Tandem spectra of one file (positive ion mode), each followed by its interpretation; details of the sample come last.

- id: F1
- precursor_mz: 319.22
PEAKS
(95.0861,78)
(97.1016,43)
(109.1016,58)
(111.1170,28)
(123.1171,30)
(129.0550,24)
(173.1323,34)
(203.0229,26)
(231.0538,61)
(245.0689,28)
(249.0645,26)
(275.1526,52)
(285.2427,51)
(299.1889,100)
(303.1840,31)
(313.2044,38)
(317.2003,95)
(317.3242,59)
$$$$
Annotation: By mass alone: 123.1171 C9H15+, 111.1170 C8H15+, 109.1016 C8H13+, 97.1016 C7H13+, 95.0861 C7H11+. tR 29.7 min.

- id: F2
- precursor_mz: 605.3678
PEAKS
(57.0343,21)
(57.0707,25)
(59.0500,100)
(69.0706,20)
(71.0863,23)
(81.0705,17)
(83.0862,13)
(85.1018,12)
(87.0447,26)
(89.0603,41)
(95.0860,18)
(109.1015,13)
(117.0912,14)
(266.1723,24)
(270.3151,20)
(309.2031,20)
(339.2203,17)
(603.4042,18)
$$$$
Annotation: By mass alone: 117.0912 C6H13O2+, 109.1015 C8H13+, 95.0860 C7H11+, 89.0603 C4H9O2+, 87.0447 C4H7O2+, 85.1018 C6H13+, 83.0862 C6H11+, 81.0705 C6H9+, 71.0863 C5H11+, 69.0706 C5H9+, 59.0500 C3H7O+, 57.0343 C3H5O+. Commonly read as 89.0603 (polyethylene glycol unit), though other structures fit. tR 29.9 min.

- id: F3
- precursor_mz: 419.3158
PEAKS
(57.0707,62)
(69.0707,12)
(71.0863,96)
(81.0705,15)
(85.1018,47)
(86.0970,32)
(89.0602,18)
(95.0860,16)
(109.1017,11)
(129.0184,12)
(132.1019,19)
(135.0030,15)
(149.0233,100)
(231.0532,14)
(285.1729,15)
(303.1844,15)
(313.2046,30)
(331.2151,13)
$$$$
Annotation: By mass alone: 109.1017 C8H13+, 95.0860 C7H11+, 89.0602 C4H9O2+, 86.0970 C5H12N+, 85.1018 C6H13+, 81.0705 C6H9+, 71.0863 C5H11+, 69.0707 C5H9+, 57.0707 C4H9+. Commonly read as 89.0602 (polyethylene glycol unit), 86.0970 (leucine or isoleucine immonium), though other structures fit. tR 29.9 min.

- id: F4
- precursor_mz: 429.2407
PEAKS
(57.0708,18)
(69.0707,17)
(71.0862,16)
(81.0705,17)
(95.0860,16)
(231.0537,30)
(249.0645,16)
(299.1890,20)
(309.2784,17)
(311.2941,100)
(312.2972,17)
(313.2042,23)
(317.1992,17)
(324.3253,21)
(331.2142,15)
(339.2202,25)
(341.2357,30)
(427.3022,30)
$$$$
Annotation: By mass alone: 95.0860 C7H11+, 81.0705 C6H9+, 71.0862 C5H11+, 69.0707 C5H9+. tR 29.7 min.

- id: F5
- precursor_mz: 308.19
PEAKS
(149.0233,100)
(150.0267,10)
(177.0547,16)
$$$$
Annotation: Unassigned. tR 29.9 min.

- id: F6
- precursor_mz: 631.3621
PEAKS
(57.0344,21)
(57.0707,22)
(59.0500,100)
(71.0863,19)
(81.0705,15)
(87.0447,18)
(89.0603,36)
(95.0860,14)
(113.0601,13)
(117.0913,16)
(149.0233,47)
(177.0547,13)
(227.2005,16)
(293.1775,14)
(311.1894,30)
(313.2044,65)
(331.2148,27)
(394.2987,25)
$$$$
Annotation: By mass alone: 117.0913 C6H13O2+, 113.0601 C6H9O2+, 95.0860 C7H11+, 89.0603 C4H9O2+, 87.0447 C4H7O2+, 81.0705 C6H9+, 71.0863 C5H11+, 59.0500 C3H7O+, 57.0707 C4H9+, 57.0344 C3H5O+. Commonly read as 89.0603 (polyethylene glycol unit), though other structures fit. tR 29.9 min.

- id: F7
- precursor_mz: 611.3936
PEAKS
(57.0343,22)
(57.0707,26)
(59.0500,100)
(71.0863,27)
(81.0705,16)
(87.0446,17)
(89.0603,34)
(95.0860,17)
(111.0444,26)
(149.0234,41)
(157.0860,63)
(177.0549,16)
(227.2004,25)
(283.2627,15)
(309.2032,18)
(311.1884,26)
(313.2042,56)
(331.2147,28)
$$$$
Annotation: By mass alone: 111.0444 C6H7O2+, 95.0860 C7H11+, 89.0603 C4H9O2+, 87.0446 C4H7O2+, 81.0705 C6H9+, 71.0863 C5H11+, 59.0500 C3H7O+, 57.0343 C3H5O+. Commonly read as 89.0603 (polyethylene glycol unit), though other structures fit. tR 29.9 min.

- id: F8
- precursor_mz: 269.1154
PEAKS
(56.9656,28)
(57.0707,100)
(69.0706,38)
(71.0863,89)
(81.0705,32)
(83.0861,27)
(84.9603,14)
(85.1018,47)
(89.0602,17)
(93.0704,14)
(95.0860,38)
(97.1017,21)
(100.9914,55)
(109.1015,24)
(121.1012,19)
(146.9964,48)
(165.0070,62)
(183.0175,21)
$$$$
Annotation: By mass alone: 121.1012 C9H13+, 109.1015 C8H13+, 97.1017 C7H13+, 95.0860 C7H11+, 93.0704 C7H9+, 89.0602 C4H9O2+, 85.1018 C6H13+, 83.0861 C6H11+, 81.0705 C6H9+, 71.0863 C5H11+, 69.0706 C5H9+, 57.0707 C4H9+. Commonly read as 89.0602 (polyethylene glycol unit), though other structures fit. tR 29.8 min.

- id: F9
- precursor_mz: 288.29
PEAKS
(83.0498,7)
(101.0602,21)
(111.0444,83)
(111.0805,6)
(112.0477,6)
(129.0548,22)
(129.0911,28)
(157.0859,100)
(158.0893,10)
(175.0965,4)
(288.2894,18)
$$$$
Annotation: By mass alone: 83.0498 C5H7O+. tR 29.9 min.

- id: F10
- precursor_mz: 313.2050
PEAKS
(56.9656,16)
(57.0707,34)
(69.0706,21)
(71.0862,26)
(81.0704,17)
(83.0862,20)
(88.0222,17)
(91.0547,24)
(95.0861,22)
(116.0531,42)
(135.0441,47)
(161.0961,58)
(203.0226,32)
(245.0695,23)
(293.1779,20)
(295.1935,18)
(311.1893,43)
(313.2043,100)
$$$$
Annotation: By mass alone: 95.0861 C7H11+, 91.0547 C7H7+, 83.0862 C6H11+, 81.0704 C6H9+, 71.0862 C5H11+, 69.0706 C5H9+, 57.0707 C4H9+. Commonly read as 91.0547 (benzyl or tropylium), though other structures fit. tR 29.9 min.

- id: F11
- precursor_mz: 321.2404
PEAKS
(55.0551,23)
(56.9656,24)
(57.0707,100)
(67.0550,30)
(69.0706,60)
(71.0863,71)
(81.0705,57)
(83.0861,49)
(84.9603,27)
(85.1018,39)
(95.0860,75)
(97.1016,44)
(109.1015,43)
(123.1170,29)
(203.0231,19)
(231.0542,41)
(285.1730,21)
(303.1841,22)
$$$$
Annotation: By mass alone: 123.1170 C9H15+, 109.1015 C8H13+, 97.1016 C7H13+, 95.0860 C7H11+, 85.1018 C6H13+, 83.0861 C6H11+, 81.0705 C6H9+, 71.0863 C5H11+, 69.0706 C5H9+, 67.0550 C5H7+, 57.0707 C4H9+. tR 29.7 min.

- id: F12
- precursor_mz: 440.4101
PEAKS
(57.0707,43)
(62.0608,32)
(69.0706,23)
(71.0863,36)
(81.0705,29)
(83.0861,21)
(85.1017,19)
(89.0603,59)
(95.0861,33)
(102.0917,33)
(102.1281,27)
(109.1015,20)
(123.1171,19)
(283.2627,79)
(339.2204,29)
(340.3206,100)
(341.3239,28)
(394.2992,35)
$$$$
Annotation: By mass alone: 123.1171 C9H15+, 109.1015 C8H13+, 102.1281 C6H16N+, 102.0917 C5H12NO+, 95.0861 C7H11+, 89.0603 C4H9O2+, 85.1017 C6H13+, 83.0861 C6H11+, 81.0705 C6H9+, 71.0863 C5H11+, 69.0706 C5H9+, 62.0608 C2H8NO+, 57.0707 C4H9+. Commonly read as 89.0603 (polyethylene glycol unit), though other structures fit. tR 29.8 min.

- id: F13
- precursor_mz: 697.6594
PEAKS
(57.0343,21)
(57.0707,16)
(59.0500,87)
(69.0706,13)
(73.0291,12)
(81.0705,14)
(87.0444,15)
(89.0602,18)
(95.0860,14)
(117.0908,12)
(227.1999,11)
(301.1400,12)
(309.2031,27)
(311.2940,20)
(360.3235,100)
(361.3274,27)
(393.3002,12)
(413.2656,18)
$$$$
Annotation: By mass alone: 95.0860 C7H11+, 89.0602 C4H9O2+, 87.0444 C4H7O2+, 81.0705 C6H9+, 73.0291 C3H5O2+, 69.0706 C5H9+, 59.0500 C3H7O+, 57.0343 C3H5O+. Commonly read as 89.0602 (polyethylene glycol unit), though other structures fit. tR 29.9 min.

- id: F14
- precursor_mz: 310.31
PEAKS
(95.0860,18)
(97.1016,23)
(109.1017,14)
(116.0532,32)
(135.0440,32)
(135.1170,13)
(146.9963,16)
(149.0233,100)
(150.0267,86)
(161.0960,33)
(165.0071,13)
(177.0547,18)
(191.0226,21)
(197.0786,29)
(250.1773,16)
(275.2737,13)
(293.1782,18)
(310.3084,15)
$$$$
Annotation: By mass alone: 109.1017 C8H13+, 97.1016 C7H13+, 95.0860 C7H11+. tR 29.8 min.

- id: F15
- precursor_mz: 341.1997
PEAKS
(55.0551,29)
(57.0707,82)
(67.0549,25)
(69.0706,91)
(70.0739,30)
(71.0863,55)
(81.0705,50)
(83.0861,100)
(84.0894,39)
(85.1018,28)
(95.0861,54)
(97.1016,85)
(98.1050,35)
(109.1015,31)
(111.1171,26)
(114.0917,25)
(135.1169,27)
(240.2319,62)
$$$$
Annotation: By mass alone: 135.1169 C10H15+, 114.0917 C6H12NO+, 111.1171 C8H15+, 109.1015 C8H13+, 97.1016 C7H13+, 95.0861 C7H11+, 85.1018 C6H13+, 83.0861 C6H11+, 81.0705 C6H9+, 71.0863 C5H11+, 69.0706 C5H9+, 67.0549 C5H7+, 57.0707 C4H9+. tR 29.8 min.

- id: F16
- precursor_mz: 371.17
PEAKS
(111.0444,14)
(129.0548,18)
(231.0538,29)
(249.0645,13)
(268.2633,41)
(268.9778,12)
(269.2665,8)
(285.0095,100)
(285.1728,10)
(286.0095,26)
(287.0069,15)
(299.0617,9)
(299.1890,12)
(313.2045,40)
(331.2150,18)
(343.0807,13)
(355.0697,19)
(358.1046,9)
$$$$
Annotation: Reads as siloxane background ion. tR 29.9 min.

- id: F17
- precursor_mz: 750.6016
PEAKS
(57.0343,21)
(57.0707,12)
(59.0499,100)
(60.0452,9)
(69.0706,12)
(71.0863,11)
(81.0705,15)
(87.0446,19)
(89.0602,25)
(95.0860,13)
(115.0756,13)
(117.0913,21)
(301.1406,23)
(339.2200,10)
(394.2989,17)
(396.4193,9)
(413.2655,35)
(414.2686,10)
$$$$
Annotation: By mass alone: 117.0913 C6H13O2+, 115.0756 C6H11O2+, 95.0860 C7H11+, 89.0602 C4H9O2+, 87.0446 C4H7O2+, 81.0705 C6H9+, 71.0863 C5H11+, 69.0706 C5H9+, 60.0452 C2H6NO+, 59.0499 C3H7O+, 57.0707 C4H9+, 57.0343 C3H5O+. Commonly read as 89.0602 (polyethylene glycol unit), though other structures fit. tR 29.8 min.

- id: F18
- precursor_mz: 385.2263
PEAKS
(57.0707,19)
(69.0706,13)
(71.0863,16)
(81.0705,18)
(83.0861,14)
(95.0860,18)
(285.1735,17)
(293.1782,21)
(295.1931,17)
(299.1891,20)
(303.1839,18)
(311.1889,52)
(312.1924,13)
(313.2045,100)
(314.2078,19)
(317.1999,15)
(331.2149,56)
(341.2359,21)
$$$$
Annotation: By mass alone: 95.0860 C7H11+, 83.0861 C6H11+, 81.0705 C6H9+, 71.0863 C5H11+, 69.0706 C5H9+, 57.0707 C4H9+. tR 29.8 min.

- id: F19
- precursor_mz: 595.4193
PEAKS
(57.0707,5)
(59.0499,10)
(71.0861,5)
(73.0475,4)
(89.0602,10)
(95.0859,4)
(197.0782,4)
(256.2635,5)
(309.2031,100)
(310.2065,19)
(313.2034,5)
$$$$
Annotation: By mass alone: 89.0602 C4H9O2+, 71.0861 C5H11+, 59.0499 C3H7O+. tR 29.9 min.

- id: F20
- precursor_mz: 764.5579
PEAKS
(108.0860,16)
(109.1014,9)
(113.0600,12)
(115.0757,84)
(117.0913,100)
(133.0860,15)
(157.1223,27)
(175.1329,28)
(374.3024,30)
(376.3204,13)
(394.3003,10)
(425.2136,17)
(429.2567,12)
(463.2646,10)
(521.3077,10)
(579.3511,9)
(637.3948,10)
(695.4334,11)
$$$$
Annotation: By mass alone: 117.0913 C6H13O2+, 115.0757 C6H11O2+, 113.0600 C6H9O2+, 109.1014 C8H13+. tR 29.8 min.

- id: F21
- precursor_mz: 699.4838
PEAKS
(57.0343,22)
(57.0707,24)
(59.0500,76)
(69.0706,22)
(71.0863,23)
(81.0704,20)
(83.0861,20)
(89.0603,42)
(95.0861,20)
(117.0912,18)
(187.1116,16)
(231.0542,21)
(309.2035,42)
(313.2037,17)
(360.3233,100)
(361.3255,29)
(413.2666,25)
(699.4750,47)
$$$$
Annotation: By mass alone: 117.0912 C6H13O2+, 95.0861 C7H11+, 89.0603 C4H9O2+, 83.0861 C6H11+, 81.0704 C6H9+, 71.0863 C5H11+, 69.0706 C5H9+, 59.0500 C3H7O+, 57.0707 C4H9+, 57.0343 C3H5O+. Commonly read as 89.0603 (polyethylene glycol unit), though other structures fit. tR 29.9 min.

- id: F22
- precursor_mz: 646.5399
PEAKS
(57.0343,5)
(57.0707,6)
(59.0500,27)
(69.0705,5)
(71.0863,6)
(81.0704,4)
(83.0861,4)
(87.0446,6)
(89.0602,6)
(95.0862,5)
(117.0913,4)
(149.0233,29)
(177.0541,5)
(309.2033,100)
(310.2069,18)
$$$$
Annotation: By mass alone: 89.0602 C4H9O2+, 87.0446 C4H7O2+, 71.0863 C5H11+, 59.0500 C3H7O+, 57.0707 C4H9+, 57.0343 C3H5O+. tR 29.8 min.

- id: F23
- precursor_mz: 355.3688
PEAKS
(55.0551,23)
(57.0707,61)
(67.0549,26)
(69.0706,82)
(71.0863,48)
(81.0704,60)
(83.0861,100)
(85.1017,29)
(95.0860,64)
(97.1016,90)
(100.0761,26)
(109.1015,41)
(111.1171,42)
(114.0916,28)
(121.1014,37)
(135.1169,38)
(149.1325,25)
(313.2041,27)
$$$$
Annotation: By mass alone: 149.1325 C11H17+, 135.1169 C10H15+, 121.1014 C9H13+, 114.0916 C6H12NO+, 111.1171 C8H15+, 109.1015 C8H13+, 100.0761 C5H10NO+, 97.1016 C7H13+, 95.0860 C7H11+, 85.1017 C6H13+, 83.0861 C6H11+, 81.0704 C6H9+, 71.0863 C5H11+, 69.0706 C5H9+, 67.0549 C5H7+, 57.0707 C4H9+, 55.0551 C4H7+. tR 29.8 min.

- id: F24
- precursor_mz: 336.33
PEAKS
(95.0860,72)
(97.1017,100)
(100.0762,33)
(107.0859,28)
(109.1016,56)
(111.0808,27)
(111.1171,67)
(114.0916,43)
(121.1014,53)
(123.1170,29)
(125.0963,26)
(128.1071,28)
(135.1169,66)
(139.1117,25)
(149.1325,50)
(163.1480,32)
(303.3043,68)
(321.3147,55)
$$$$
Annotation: By mass alone: 135.1169 C10H15+, 128.1071 C7H14NO+, 125.0963 C8H13O+, 123.1170 C9H15+, 121.1014 C9H13+, 114.0916 C6H12NO+, 111.1171 C8H15+, 111.0808 C7H11O+, 109.1016 C8H13+, 107.0859 C8H11+, 100.0762 C5H10NO+, 97.1017 C7H13+, 95.0860 C7H11+. tR 29.9 min.

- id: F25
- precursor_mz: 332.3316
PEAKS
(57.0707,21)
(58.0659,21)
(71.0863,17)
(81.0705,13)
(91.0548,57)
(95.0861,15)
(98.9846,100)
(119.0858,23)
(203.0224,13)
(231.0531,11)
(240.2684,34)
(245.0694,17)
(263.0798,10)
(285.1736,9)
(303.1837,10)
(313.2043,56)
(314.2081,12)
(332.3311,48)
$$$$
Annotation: By mass alone: 119.0858 C9H11+, 95.0861 C7H11+, 91.0548 C7H7+, 81.0705 C6H9+, 71.0863 C5H11+, 58.0659 C3H8N+, 57.0707 C4H9+. Commonly read as 91.0548 (benzyl or tropylium), though other structures fit. tR 29.7 min.

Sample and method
Species: Theonella swinhoei
Mass spectrometer: Q Exactive
Preparation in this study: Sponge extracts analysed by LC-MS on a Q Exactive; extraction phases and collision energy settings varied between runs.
Study: Theonella swinhoei (white chemotype)
